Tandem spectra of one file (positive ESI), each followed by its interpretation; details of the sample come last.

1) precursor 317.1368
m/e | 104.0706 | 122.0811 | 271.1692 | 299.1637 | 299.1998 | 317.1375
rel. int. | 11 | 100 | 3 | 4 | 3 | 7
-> By mass alone: 122.0811 C4H12NO3+, 104.0706 C4H10NO2+. Candidate ion formulas, none certain: C12H22N4O4P+ (score 0.13, explains 77%). tR 15.8 min.

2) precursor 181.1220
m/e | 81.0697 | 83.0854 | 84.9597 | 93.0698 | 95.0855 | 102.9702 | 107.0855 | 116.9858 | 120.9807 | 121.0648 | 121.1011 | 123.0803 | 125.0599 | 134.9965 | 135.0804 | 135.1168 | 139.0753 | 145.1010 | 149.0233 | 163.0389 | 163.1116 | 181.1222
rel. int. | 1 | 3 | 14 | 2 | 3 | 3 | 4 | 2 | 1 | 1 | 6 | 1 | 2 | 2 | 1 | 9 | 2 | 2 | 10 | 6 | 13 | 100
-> Likely formula C11H16O2 ([M+H]+, ion C11H17O2+). Estimated probability 0.76. tR 15.9 min.
Peak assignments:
  181.1222 = C11H17O2+ (precursor)
  163.1116 = C11H15O+ (loss of H2O)
  145.1010 = C11H13+ (loss of 2 H2O)
  139.0753 = C8H11O2+ (loss of C3H6)
  135.1168 = C10H15+ (loss of CH2O2)
  135.0804 = C9H11O+ (loss of C2H6O)
  125.0599 = C7H9O2+ (loss of C4H8)
  123.0803 = C8H11O+ (loss of C3H6O)
  121.1011 = C9H13+ (loss of C2H4O2)
  121.0648 = C8H9O+ (loss of C3H8O)
  107.0855 = C8H11+ (loss of C3H6O2)
  95.0855 = C7H11+ (loss of C4H6O2)
  93.0698 = C7H9+ (loss of C4H8O2)
  83.0854 = C6H11+ (loss of C5H6O2)
  81.0697 = C6H9+
Ranked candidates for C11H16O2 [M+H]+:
  Dihydroactinidiolide, CC1(C)CCCC2(C)OC(=O)C=C12, p=23%
  not listed, p=77%

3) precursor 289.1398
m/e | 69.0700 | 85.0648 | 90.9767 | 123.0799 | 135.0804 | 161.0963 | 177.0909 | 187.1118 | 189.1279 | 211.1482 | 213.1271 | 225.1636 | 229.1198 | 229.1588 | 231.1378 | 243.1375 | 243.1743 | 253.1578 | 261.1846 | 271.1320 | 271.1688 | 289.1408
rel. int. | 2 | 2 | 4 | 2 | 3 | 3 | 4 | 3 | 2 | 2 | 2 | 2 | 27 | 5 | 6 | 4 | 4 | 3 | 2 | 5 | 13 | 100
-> Best ion formula, uncertain: C15H22NaO4+. Estimated probability 0.76. tR 15.9 min.
Peak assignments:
  289.1408 = C15H22NaO4+ (precursor)
  271.1320 = C15H20NaO3+ (loss of H2O)
  243.1375 = C14H20NaO2+ (loss of CH2O2)
  231.1378 = C15H19O2+ (loss of H3NaO2)
  229.1198 = C13H18NaO2+ (loss of C2H4O2)
  213.1271 = C15H17O+ (loss of H5NaO3)
  189.1279 = C13H17O+
  187.1118 = C13H15O+
  177.0909 = C11H13O2+
  161.0963 = C11H13O+
  135.0804 = C9H11O+
  123.0799 = C8H11O+
  85.0648 = C5H9O+
  69.0700 = C5H9+

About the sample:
Acquired on: Q Exactive HF
This injection: method: LC-HRMS Q Exactive HF, positive mode; material: river surface water; extract: solid-phase extraction (HLB disk), acetonitrile/water 10:90; setting: river, Luxembourg monitoring
Project: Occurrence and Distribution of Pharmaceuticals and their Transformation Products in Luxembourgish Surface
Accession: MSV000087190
